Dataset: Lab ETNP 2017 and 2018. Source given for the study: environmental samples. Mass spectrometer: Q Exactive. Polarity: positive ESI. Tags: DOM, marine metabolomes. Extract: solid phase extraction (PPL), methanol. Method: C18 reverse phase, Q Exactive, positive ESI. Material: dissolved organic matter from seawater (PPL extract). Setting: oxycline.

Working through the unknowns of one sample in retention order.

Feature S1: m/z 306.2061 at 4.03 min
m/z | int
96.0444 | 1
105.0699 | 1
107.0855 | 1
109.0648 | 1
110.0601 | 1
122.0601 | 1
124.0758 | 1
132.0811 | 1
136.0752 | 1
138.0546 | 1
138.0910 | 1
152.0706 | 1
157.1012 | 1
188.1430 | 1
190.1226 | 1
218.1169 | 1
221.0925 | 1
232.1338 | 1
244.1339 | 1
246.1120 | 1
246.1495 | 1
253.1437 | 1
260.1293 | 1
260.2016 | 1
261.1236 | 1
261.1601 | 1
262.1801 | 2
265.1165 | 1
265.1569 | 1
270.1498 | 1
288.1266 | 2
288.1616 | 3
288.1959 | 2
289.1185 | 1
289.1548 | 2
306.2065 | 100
Ion C18H28NO3+, likely [M+H]+ of C18H27NO3; structure open. (p = 0.71).
Peaks:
- 96.0444: C5H6NO+
- 105.0699: C8H9+
- 107.0855: C8H11+
- 109.0648: C7H9O+
- 110.0601: C6H8NO+
- 122.0601: C7H8NO+
- 124.0758: C7H10NO+
- 132.0811: C9H10N+
- 136.0752: C8H10NO+
- 138.0546: C7H8NO2+
- 138.0910: C8H12NO+
- 152.0706: C8H10NO2+
- 157.1012: C12H13+
- 188.1430: C13H18N+
- 190.1226: C12H16NO+
- 218.1169: C13H16NO2+
- 232.1338: C14H18NO2+
- 244.1339: C15H18NO2+
- 246.1495: C15H20NO2+
- 260.2016: C17H26NO+
- 262.1801: C16H24NO2+
- 288.1959: C18H26NO2+
- 306.2065: C18H28NO3+ precursor

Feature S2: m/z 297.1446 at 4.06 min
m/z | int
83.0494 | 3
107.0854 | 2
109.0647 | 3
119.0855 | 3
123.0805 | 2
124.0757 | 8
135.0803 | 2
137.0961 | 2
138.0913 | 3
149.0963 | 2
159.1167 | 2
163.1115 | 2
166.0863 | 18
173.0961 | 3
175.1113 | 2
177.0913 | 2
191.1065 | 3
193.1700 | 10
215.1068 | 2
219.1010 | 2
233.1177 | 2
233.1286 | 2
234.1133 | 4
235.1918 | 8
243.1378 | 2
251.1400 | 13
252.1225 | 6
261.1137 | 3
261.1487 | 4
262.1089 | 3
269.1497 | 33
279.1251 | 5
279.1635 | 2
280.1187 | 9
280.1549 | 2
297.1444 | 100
Best ion formula, uncertain: C14H21N2O5+. (p = 0.67).
Peaks:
- 83.0494: C5H7O+
- 107.0854: C8H11+
- 109.0647: C7H9O+
- 119.0855: C9H11+
- 123.0805: C8H11O+
- 124.0757: C7H10NO+
- 135.0803: C9H11O+
- 137.0961: C9H13O+
- 138.0913: C8H12NO+
- 149.0963: C10H13O+
- 159.1167: C12H15+
- 163.1115: C11H15O+
- 166.0863: C9H12NO2+
- 173.0961: C12H13O+
- 175.1113: C12H15O+
- 177.0913: C11H13O2+
- 191.1065: C12H15O2+
- 219.1010: C13H15O3+
- 233.1286: C13H17N2O2+
- 234.1133: C13H16NO3+
- 251.1400: C13H19N2O3+
- 252.1225: C13H18NO4+
- 269.1497: C13H21N2O4+
- 280.1187: C14H18NO5+
- 297.1444: C14H21N2O5+ precursor

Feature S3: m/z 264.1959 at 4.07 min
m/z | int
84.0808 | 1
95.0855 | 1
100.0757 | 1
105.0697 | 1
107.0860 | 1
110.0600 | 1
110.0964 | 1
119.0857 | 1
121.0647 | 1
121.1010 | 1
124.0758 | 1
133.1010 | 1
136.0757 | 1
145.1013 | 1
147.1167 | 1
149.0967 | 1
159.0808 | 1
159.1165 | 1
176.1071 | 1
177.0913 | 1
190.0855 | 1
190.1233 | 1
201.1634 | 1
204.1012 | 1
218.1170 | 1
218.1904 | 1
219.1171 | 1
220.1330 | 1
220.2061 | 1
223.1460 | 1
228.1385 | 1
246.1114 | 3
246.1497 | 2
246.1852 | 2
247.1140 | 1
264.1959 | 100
The ion is C16H26NO2+. (p = 0.99).
Peaks:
- 84.0808: C5H10N+
- 95.0855: C7H11+
- 100.0757: C5H10NO+
- 105.0697: C8H9+
- 107.0860: C8H11+
- 110.0600: C6H8NO+
- 110.0964: C7H12N+
- 119.0857: C9H11+
- 121.0647: C8H9O+
- 121.1010: C9H13+
- 124.0758: C7H10NO+
- 133.1010: C10H13+
- 136.0757: C8H10NO+
- 145.1013: C11H13+
- 147.1167: C11H15+
- 149.0967: C10H13O+
- 159.1165: C12H15+
- 176.1071: C11H14NO+
- 177.0913: C11H13O2+
- 190.1233: C12H16NO+
- 201.1634: C15H21+
- 218.1904: C15H24N+
- 220.1330: C13H18NO2+
- 220.2061: C15H26N+
- 246.1852: C16H24NO+
- 264.1959: C16H26NO2+ precursor

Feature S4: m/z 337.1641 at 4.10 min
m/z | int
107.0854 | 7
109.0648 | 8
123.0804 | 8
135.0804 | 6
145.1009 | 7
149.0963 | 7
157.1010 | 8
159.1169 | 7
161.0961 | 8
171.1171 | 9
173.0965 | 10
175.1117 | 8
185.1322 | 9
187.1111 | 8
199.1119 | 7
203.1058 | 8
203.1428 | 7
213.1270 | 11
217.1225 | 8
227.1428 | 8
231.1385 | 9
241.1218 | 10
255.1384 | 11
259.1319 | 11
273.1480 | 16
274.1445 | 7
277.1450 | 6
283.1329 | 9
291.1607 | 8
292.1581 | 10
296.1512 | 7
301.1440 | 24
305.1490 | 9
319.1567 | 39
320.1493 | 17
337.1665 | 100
Ion C18H25O6+, likely [M+H]+ of C18H24O6; structure open. (p = 0.91).
Peaks:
- 107.0854: C8H11+
- 109.0648: C7H9O+
- 123.0804: C8H11O+
- 135.0804: C9H11O+
- 145.1009: C11H13+
- 149.0963: C10H13O+
- 157.1010: C12H13+
- 159.1169: C12H15+
- 161.0961: C11H13O+
- 171.1171: C13H15+
- 173.0965: C12H13O+
- 175.1117: C12H15O+
- 185.1322: C14H17+
- 187.1111: C13H15O+
- 199.1119: C14H15O+
- 203.1058: C13H15O2+
- 203.1428: C14H19O+
- 213.1270: C15H17O+
- 217.1225: C14H17O2+
- 227.1428: C16H19O+
- 231.1385: C15H19O2+
- 241.1218: C16H17O2+
- 255.1384: C17H19O2+
- 259.1319: C16H19O3+
- 273.1480: C17H21O3+
- 283.1329: C18H19O3+
- 301.1440: C18H21O4+
- 337.1665: C18H25O6+ precursor

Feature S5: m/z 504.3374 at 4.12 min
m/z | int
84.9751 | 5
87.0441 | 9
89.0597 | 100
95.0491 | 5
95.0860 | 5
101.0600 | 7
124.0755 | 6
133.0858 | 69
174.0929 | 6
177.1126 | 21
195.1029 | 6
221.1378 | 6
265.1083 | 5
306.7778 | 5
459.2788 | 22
[M+NH4]+ of C22H46O11; best candidate, uncertain: CCOCCOCCOCCOCCOCCOCCOCCOCCOCCOCCO. Likely class: Organooxygen compounds. (p = 0.62).
Peaks:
- 87.0441: C4H7O2+
- 89.0597: C4H9O2+
- 95.0491: C6H7O+
- 95.0860: C7H11+
- 101.0600: C5H9O2+
- 133.0858: C6H13O3+
- 177.1126: C8H17O4+
- 221.1378: C10H21O5+
- 459.2788: C20H43O11+
Structure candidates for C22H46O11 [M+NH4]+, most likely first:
- CCOCCOCCOCCOCCOCCOCCOCCOCCOCCOCCO 0.62
- OCCOCCOCCOCCOCCCCOCCOCCOCCOCCOCCO 0.03
- other 0.35

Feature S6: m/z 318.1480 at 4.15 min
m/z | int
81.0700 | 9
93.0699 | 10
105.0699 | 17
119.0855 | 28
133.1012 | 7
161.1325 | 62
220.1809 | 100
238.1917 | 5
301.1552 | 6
Small ions: 161.1325 C12H17+, 133.1012 C10H13+, 119.0855 C9H11+, 105.0699 C8H9+, 93.0699 C7H9+, 81.0700 C6H9+. Tentative formulas, best first: C13H24N3O4S+ (score 0.40, explains 83%).

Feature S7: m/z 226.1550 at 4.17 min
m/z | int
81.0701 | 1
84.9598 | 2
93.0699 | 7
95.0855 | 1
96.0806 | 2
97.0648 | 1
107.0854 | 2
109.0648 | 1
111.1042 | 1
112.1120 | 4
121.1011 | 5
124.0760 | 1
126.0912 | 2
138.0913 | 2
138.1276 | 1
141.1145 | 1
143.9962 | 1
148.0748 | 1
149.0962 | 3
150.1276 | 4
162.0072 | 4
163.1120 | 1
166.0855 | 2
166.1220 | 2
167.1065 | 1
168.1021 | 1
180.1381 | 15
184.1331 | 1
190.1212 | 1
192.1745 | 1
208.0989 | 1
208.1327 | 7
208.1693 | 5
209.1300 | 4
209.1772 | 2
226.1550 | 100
Best ion formula, uncertain: C11H20N3O2+. This spectrum alone may not be enough to confirm it.

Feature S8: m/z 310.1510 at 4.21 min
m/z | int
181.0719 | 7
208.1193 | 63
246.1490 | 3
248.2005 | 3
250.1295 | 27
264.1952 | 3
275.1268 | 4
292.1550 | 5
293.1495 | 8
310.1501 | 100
Best ion formula, uncertain: C13H20N5O4+. (p = 0.60).
Peaks:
- 181.0719: C7H9N4O2+
- 208.1193: C9H14N5O+
- 250.1295: C11H16N5O2+
- 310.1501: C13H20N5O4+ precursor

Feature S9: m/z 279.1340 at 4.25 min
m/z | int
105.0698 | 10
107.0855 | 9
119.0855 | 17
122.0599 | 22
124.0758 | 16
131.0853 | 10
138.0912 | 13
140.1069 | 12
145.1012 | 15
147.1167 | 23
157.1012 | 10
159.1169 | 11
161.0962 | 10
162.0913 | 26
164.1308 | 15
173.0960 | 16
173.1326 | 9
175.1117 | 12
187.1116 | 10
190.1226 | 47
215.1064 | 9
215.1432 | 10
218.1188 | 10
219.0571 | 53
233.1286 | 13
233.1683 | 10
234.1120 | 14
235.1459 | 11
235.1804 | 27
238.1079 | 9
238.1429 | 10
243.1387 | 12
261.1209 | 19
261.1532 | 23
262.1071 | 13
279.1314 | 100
Best ion formula, uncertain: C14H19N2O4+. A better scan would help confirm this. (p = 0.84).
Peaks:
- 105.0698: C8H9+
- 107.0855: C8H11+
- 119.0855: C9H11+
- 122.0599: C7H8NO+
- 124.0758: C7H10NO+
- 131.0853: C10H11+
- 138.0912: C8H12NO+
- 140.1069: C8H14NO+
- 145.1012: C11H13+
- 147.1167: C11H15+
- 157.1012: C12H13+
- 159.1169: C12H15+
- 161.0962: C11H13O+
- 162.0913: C10H12NO+
- 164.1308: C10H16N2+•
- 173.0960: C12H13O+
- 173.1326: C13H17+
- 175.1117: C12H15O+
- 187.1116: C13H15O+
- 190.1226: C12H16NO+
- 233.1286: C13H17N2O2+
- 234.1120: C13H16NO3+
- 238.1079: C12H16NO4+
- 262.1071: C14H16NO4+
- 279.1314: C14H19N2O4+ precursor

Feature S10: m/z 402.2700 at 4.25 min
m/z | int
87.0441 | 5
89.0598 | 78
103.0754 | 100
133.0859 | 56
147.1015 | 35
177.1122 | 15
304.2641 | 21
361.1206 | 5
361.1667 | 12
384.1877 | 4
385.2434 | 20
[M+NH4]+ of C17H36O9, probably COCCOCCOCCOCCOCCOCCOCCOCCO. Likely class: Organooxygen compounds. (p = 0.75).
Peaks:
- 87.0441: C4H7O2+
- 89.0598: C4H9O2+
- 103.0754: C5H11O2+
- 133.0859: C6H13O3+
- 147.1015: C7H15O3+
- 177.1122: C8H17O4+
- 385.2434: C17H37O9+
Structure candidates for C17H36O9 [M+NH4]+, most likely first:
- COCCOCCOCCOCCOCCOCCOCCOCCO 0.75
- other 0.25

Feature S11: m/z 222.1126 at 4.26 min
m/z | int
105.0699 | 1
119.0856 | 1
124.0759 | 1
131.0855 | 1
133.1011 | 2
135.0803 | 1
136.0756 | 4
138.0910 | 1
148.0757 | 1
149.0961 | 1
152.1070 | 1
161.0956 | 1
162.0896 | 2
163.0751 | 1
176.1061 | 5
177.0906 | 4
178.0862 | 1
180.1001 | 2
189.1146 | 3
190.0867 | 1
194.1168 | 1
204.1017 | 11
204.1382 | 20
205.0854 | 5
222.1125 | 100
The ion is C12H16NO3+. Possibly formed in the source. (p = 0.96).
Peaks:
- 105.0699: C8H9+
- 119.0856: C9H11+
- 124.0759: C7H10NO+
- 131.0855: C10H11+
- 133.1011: C10H13+
- 135.0803: C9H11O+
- 136.0756: C8H10NO+
- 138.0910: C8H12NO+
- 148.0757: C9H10NO+
- 149.0961: C10H13O+
- 152.1070: C9H14NO+
- 161.0956: C11H13O+
- 163.0751: C10H11O2+
- 176.1061: C11H14NO+
- 177.0906: C11H13O2+
- 178.0862: C10H12NO2+
- 190.0867: C11H12NO2+
- 194.1168: C11H16NO2+
- 204.1017: C12H14NO2+
- 205.0854: C12H13O3+
- 222.1125: C12H16NO3+ precursor

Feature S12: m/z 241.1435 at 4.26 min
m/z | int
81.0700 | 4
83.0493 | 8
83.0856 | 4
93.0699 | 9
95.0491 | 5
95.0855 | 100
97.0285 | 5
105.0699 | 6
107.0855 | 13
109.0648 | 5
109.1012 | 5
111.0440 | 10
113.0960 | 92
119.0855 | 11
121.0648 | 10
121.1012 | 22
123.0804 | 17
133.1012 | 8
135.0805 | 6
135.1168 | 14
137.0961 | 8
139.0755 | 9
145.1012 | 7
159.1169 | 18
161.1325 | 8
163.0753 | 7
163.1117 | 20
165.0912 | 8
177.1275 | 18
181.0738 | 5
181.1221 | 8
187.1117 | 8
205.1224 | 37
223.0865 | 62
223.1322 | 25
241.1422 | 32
Ion C13H21O4+, likely [M+H]+ of C13H20O4; structure open. (p = 0.85).
Peaks:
- 81.0700: C6H9+
- 83.0493: C5H7O+
- 83.0856: C6H11+
- 93.0699: C7H9+
- 95.0491: C6H7O+
- 95.0855: C7H11+
- 97.0285: C5H5O2+
- 105.0699: C8H9+
- 107.0855: C8H11+
- 109.0648: C7H9O+
- 109.1012: C8H13+
- 111.0440: C6H7O2+
- 113.0960: C7H13O+
- 119.0855: C9H11+
- 121.0648: C8H9O+
- 121.1012: C9H13+
- 123.0804: C8H11O+
- 133.1012: C10H13+
- 135.0805: C9H11O+
- 135.1168: C10H15+
- 137.0961: C9H13O+
- 139.0755: C8H11O2+
- 145.1012: C11H13+
- 159.1169: C12H15+
- 161.1325: C12H17+
- 163.0753: C10H11O2+
- 163.1117: C11H15O+
- 165.0912: C10H13O2+
- 177.1275: C12H17O+
- 181.1221: C11H17O2+
- 187.1117: C13H15O+
- 205.1224: C13H17O2+
- 223.1322: C13H19O3+
- 241.1422: C13H21O4+ precursor

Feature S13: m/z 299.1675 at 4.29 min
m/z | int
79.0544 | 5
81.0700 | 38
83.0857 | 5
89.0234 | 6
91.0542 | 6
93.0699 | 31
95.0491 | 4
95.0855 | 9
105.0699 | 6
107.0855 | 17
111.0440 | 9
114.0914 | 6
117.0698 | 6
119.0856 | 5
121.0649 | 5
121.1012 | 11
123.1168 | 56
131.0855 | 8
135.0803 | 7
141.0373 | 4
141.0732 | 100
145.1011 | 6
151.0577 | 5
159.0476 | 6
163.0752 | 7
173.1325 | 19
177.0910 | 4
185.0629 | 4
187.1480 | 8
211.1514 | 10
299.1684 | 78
Tentative formulas, best first: C16H27O3S+ (score 0.85, explains 97%). Assuming C16H27O3S+: main product ions: 211.1514 C13H23S+, 187.1480 C14H19+, 185.0629 C9H13O2S+, 177.0910 C11H13O2+, 173.1325 C13H17+, 163.0752 C10H11O2+, 159.0476 C7H11O2S+, 151.0577 C9H11S+, 145.1011 C11H13+, 141.0732 C8H13S+, 141.0373 C7H9OS+, 135.0803 C9H11O+, 131.0855 C10H11+, 123.1168 C9H15+, 121.1012 C9H13+, 121.0649 C8H9O+, 119.0856 C9H11+, 117.0698 C9H9+, 111.0440 C6H7O2+, 107.0855 C8H11+, 105.0699 C8H9+, 95.0855 C7H11+, 95.0491 C6H7O+, 93.0699 C7H9+, 91.0542 C7H7+, 89.0234 C3H5O3+, 83.0857 C6H11+, 81.0700 C6H9+, 79.0544 C6H7+.

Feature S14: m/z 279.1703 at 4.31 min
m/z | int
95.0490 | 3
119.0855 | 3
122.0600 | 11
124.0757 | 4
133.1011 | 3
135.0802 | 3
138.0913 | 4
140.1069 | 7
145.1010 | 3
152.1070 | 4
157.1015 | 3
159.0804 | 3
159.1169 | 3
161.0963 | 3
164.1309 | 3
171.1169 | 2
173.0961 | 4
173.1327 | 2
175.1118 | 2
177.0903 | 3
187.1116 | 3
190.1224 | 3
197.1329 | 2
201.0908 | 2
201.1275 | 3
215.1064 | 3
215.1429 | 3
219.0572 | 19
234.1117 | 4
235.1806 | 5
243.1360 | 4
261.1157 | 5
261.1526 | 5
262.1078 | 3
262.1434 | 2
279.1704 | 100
Ion C15H23N2O3+, likely [M+H]+ of C15H22N2O3; structure open. Likely class: Carboxylic acids and derivatives. A better scan would help confirm this. (p = 0.82).
Peaks:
- 95.0490: C6H7O+
- 119.0855: C9H11+
- 122.0600: C7H8NO+
- 124.0757: C7H10NO+
- 133.1011: C10H13+
- 135.0802: C9H11O+
- 138.0913: C8H12NO+
- 140.1069: C8H14NO+
- 145.1010: C11H13+
- 152.1070: C9H14NO+
- 157.1015: C12H13+
- 159.0804: C11H11O+
- 159.1169: C12H15+
- 161.0963: C11H13O+
- 164.1309: C10H16N2+•
- 171.1169: C13H15+
- 173.0961: C12H13O+
- 173.1327: C13H17+
- 175.1118: C12H15O+
- 177.0903: C11H13O2+
- 187.1116: C13H15O+
- 190.1224: C12H16NO+
- 201.0908: C13H13O2+
- 201.1275: C14H17O+
- 215.1064: C14H15O2+
- 234.1117: C13H16NO3+
- 235.1806: C14H23N2O+
- 262.1434: C15H20NO3+
- 279.1704: C15H23N2O3+ precursor

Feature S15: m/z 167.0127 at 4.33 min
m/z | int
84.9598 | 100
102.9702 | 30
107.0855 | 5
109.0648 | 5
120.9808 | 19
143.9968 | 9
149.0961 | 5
Likely inorganic or metal-containing ion. (p = 0.80)
